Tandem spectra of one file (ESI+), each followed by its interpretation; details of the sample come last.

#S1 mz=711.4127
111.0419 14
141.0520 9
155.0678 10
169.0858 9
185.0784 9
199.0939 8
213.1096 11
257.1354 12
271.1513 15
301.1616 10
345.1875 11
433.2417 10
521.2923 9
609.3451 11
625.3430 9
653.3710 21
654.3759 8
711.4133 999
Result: Ion formula probably C32H64NaO15+. Confidence 0.65. Observed at 4.0 min.
Ranked candidates for C32H64O15 [M+Na]+: 0.23 C=CCOCCOCCOCCOCCOCCOCCOCCOCCOCCOCCOCCOCCOCCOCCOC; 0.77 other

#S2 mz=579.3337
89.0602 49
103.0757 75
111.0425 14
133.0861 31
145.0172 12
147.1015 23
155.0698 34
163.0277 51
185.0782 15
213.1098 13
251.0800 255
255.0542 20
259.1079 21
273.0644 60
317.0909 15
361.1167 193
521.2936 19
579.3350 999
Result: Ion formula probably C26H52NaO12+. Observed at 4.0 min.

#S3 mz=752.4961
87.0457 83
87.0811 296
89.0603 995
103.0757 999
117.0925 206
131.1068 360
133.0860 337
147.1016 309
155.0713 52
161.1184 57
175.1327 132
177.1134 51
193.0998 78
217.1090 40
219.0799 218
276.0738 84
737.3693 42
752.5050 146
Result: Likely formula C34H70O16 ([M+NH4]+, ion C34H74NO16+). Confidence 0.83. Observed at 3.9 min.
Ranked candidates for C34H70O16 [M+NH4]+: 0.24 CCCOCCOCCOCCOCCOCCOCCOCCOCCOCCOCCOCCOCCOCCOCCOCCOC; 0.05 COCCOCCOCCOCCOCCOCCOCCOCCOCCOCCOCCOCCOCCOCCOCCOC(C)C (in silico); 0.71 other

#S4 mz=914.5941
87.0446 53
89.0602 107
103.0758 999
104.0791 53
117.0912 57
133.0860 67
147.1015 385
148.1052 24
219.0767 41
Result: Low-mass fragments fit 89.0602 C4H9O2+, 87.0446 C4H7O2+. Formula: undetermined. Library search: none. Observed at 3.9 min.

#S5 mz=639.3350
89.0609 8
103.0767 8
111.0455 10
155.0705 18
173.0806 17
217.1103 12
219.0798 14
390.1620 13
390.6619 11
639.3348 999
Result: [M+K]+ of C28H56O13; best candidate, uncertain: C=CCOCCOCCOCCOCCOCCOCCOCCOCCOCCOCCOCCOCCOC. Class: Organooxygen compounds. Another ion of the same compound would help confirm this. Confidence 0.51. Observed at 4.0 min.

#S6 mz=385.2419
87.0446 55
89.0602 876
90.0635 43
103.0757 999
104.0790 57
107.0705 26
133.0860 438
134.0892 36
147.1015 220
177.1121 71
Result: [M+H]+ of C17H36O9; best candidate, uncertain: COCCOCCOCCOCCOCCOCCOCCOCCO. Confidence 0.53. Observed at 3.9 min.
Ranked candidates for C17H36O9 [M+H]+: 0.53 COCCOCCOCCOCCOCCOCCOCCOCCO; 0.47 other

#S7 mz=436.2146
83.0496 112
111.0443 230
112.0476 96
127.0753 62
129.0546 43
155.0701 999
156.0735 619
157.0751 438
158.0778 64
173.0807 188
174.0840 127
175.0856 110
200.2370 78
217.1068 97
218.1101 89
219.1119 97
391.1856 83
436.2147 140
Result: Reads as magnesium adduct ion (MgC16H34N3O9+). Confidence 0.76. Observed at 4.0 min.

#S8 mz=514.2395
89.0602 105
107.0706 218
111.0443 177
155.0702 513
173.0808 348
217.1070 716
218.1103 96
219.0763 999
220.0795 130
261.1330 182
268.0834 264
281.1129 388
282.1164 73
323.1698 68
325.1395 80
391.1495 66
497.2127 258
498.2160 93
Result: Precursor loses NH3 to 497.2127. Ion formula probably C23H36N3O10+. Confidence 0.53. Observed at 4.0 min.

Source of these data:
Sample origin: Homo sapiens
Acquired on: Q Exactive
Study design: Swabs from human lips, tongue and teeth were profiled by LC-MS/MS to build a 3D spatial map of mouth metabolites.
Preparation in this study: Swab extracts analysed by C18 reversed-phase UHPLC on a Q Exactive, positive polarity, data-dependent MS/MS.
Method: C18 RP-UHPLC, Q Exactive, positive mode
Material: mouth swab
Title: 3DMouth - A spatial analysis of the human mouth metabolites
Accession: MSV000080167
